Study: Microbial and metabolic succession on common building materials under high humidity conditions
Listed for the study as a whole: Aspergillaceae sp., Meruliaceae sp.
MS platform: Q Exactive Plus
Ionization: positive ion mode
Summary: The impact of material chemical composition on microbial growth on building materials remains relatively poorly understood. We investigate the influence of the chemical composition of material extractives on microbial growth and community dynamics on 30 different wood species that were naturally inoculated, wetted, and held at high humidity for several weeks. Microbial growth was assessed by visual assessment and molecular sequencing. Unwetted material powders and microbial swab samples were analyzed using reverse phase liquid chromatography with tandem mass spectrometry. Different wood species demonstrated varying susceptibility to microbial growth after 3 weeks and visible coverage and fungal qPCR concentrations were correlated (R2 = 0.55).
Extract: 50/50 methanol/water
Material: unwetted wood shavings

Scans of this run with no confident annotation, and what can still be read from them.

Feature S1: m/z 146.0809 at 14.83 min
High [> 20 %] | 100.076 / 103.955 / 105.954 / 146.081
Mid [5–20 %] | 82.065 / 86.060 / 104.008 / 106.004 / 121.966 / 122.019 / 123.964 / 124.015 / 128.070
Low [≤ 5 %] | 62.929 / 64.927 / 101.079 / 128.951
Losses from the precursor: CH2O2 to 100.076, CH2O2 + H2O to 82.065. Fragment formulas: 100.076 C5H10NO+, 82.065 C5H8N+. Ion C6H12NO3+, likely [M+H]+ of C6H11NO3; structure open.

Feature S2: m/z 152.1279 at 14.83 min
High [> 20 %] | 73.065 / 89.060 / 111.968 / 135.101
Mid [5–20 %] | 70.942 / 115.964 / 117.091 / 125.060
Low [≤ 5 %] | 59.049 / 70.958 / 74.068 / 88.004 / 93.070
Losses from the precursor: NH3 to 135.101, H2O + NH3 to 117.091. Main product ions: 135.101 C6H15O3+, 89.060 C4H9O2+, 73.065 C4H9O+. [M+NH4]+ of C6H14O3; a weak lead is 2-(2-Ethoxyethoxy)ethanol, CCOCCOCCO or something close to it. Likely class: Organooxygen compounds.
Possible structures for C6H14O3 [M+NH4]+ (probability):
- 2-(2-Ethoxyethoxy)ethanol, CCOCCOCCO: 38%
- other: 62%

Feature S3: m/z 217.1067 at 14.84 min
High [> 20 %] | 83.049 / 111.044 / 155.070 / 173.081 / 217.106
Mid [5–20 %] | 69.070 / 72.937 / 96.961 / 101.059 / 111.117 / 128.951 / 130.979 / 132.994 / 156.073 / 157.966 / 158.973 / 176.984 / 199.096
Fragments: 173.081 C8H13O4+, 155.070 C8H11O3+, 111.044 C6H7O2+. [M+H]+ of C10H16O5; a weak lead is Lactone G (AA-DEG), O=C1CCCCC(=O)OCCOCCO1 or something close to it.
Possible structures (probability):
- Lactone G (AA-DEG), O=C1CCCCC(=O)OCCOCCO1 as [M+H]+: 32%
- bis(2-hydroxyethyl) hexanedioate, O=C(CCCCC(=O)OCCO)OCCO as [M+H-H2O]+: 7%
- 6-[2-(2-hydroxyethoxy)ethoxy]-6-oxohexanoic acid, O=C(O)CCCCC(=O)OCCOCCO as [M+H-H2O]+: 6%
- other: 55%

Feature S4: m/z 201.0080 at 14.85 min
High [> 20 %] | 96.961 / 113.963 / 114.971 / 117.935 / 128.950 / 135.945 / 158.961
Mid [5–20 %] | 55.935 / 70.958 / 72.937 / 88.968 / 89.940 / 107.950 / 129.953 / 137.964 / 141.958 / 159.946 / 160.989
Reads as inorganic or metal-containing ion.

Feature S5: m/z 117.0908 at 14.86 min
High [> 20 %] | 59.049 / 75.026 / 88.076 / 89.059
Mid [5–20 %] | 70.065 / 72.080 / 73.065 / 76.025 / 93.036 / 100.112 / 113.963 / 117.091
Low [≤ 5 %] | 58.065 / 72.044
Losses from the precursor: C2H4 to 89.059. Low-mass fragments fit 89.059 C4H9O2+, 88.076 C4H10NO+, 72.080 C4H10N+, 70.065 C4H8N+, 59.049 C3H7O+. Formula: undetermined. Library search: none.

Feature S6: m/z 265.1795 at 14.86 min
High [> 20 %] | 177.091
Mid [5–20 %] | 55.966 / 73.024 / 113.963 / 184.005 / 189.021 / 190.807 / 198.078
Tentative composition C16H25O3+.

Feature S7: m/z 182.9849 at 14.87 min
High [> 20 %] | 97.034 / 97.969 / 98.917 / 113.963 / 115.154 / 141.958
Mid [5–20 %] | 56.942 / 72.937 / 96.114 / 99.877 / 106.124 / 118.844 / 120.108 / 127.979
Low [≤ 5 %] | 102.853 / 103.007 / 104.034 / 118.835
Reads as inorganic or metal-containing ion. A better scan would help confirm this.

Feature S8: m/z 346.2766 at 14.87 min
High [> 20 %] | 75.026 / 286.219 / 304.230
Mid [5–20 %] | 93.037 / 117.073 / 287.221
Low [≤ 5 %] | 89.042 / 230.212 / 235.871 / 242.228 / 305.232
Losses from the precursor: C3H6 to 304.230. Tentative formulas, best first: C19H40NO2S+, score 0.64. Top candidate: [M+H]+ of C19H39NO2S. If C19H40NO2S+: assigned ions: 304.230 C16H34NO2S+, 286.219 C16H32NOS+, 117.073 C6H13S+, 75.026 C3H7S+. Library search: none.

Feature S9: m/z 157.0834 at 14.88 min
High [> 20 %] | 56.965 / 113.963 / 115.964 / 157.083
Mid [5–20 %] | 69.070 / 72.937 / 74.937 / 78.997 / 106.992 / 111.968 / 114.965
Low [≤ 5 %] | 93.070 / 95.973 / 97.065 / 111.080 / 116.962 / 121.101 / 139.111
Tentative composition C6H14NaO3+. This ion alone may not settle the call. Some main peaks are unassigned, so the spectrum may be mixed.

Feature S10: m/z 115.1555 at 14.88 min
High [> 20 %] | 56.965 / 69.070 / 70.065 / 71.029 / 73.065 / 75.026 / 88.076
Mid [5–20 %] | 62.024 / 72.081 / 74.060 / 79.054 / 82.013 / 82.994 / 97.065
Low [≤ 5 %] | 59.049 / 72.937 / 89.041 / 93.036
Formula: undetermined. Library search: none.

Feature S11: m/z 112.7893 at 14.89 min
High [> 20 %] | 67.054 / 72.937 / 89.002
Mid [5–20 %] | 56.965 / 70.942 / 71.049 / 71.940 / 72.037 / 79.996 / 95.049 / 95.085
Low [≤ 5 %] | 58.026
Formula: undetermined. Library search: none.

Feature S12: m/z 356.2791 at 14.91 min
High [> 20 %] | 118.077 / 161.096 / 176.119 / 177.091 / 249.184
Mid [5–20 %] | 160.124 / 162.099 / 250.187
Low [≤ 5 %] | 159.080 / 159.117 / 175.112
Fragments: 177.091 C11H13O2+, 175.112 C12H15O+, 161.096 C11H13O+. Tentatively 1,4-bis(2-tert-butylperoxypropan-2-yl)benzene, CC(C)(C)OOC(C)(C)c1ccc(C(C)(C)OOC(C)(C)C)cc1 (C20H34O4, [M+NH4]+).
Possible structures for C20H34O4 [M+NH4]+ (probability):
- 1,4-bis(2-tert-butylperoxypropan-2-yl)benzene, CC(C)(C)OOC(C)(C)c1ccc(C(C)(C)OOC(C)(C)C)cc1: 57%
- other: 43%

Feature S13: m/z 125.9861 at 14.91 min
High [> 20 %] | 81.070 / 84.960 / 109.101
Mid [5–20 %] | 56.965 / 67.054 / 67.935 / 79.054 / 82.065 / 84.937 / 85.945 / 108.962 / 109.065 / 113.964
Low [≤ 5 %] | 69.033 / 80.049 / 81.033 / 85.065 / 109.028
Formula: undetermined. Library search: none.

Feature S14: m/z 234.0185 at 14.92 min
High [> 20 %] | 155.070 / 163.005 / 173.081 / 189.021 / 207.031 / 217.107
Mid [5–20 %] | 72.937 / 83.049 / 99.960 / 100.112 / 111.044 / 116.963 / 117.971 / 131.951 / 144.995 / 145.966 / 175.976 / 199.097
Reads as iron adduct ion (FeC7H14O5+). A better scan would help confirm this.

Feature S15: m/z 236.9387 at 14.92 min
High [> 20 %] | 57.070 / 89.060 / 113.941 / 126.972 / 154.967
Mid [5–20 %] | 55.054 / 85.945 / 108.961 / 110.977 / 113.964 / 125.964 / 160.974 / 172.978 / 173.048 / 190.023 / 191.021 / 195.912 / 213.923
Reads as inorganic or metal-containing ion.

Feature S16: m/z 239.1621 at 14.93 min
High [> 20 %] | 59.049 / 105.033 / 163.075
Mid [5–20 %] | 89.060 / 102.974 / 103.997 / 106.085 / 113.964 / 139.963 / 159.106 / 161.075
Low-mass fragments fit 89.060 C4H9O2+, 59.049 C3H7O+. Formula: undetermined. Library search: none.

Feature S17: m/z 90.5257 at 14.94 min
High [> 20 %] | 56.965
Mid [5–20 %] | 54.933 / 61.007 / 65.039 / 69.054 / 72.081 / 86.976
Formula: undetermined. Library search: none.

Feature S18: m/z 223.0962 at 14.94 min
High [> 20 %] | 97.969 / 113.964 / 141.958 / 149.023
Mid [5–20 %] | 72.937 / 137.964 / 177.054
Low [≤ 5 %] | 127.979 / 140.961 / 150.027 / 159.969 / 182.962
Main product ions: 177.054 C10H9O3+, 149.023 C8H5O3+. [M+H]+ of C12H14O4; probably Diethyl phthalate, CCOC(=O)c1ccccc1C(=O)OCC or a near isomer. Some main peaks are unassigned, so the spectrum may be mixed.

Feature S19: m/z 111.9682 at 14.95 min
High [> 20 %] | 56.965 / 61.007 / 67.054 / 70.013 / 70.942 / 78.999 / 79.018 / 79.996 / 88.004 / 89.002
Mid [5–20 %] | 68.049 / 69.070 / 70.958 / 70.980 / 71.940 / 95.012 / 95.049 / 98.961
Formula: undetermined. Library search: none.

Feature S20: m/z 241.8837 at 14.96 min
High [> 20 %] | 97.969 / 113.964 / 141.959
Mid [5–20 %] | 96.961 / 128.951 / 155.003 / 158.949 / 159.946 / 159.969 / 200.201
Reads as inorganic or metal-containing ion.

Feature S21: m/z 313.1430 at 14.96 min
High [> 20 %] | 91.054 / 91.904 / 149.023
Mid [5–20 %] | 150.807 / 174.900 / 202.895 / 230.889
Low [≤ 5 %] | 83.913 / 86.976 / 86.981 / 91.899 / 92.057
[M+H]+ of C19H20O4; probably Benzyl butyl phthalate, CCCCOC(=O)c1ccccc1C(=O)OCc1ccccc1 or a near isomer. Likely class: Benzene and substituted derivatives. A better scan would help confirm this.
Possible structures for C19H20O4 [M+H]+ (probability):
- Benzyl butyl phthalate, CCCCOC(=O)c1ccccc1C(=O)OCc1ccccc1: 88%
- other: 12%

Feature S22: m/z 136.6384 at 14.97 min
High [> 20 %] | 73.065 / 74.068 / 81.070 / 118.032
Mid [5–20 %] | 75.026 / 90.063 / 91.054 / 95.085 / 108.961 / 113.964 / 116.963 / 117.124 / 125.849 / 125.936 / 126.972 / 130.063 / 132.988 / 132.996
Formula: undetermined. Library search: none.

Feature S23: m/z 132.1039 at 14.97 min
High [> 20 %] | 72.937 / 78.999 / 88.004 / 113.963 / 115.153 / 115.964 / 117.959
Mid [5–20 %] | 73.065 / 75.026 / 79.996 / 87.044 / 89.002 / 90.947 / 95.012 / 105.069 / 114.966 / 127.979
Low-mass fragments fit 87.044 C4H7O2+. Formula: undetermined. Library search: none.

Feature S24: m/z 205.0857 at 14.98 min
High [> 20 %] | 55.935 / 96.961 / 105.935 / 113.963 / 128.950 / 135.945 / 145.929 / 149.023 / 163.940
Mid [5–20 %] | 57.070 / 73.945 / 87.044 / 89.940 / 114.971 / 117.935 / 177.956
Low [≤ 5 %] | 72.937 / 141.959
Losses from the precursor: C4H8 to 149.023. Fragment formulas: 149.023 C8H5O3+, 87.044 C4H7O2+, 57.070 C4H9+. Tentative composition C12H13O3+. Some main peaks are unassigned, so the spectrum may be mixed.

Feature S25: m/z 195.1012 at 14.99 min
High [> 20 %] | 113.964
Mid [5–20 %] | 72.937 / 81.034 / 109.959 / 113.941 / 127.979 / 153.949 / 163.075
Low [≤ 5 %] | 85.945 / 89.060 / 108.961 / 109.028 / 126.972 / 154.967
Fragments: 163.075 C10H11O2+, 81.034 C5H5O+. Ion C11H15O3+, likely [M+H]+ of C11H14O3; structure open. Some main peaks are unassigned, so the spectrum may be mixed.
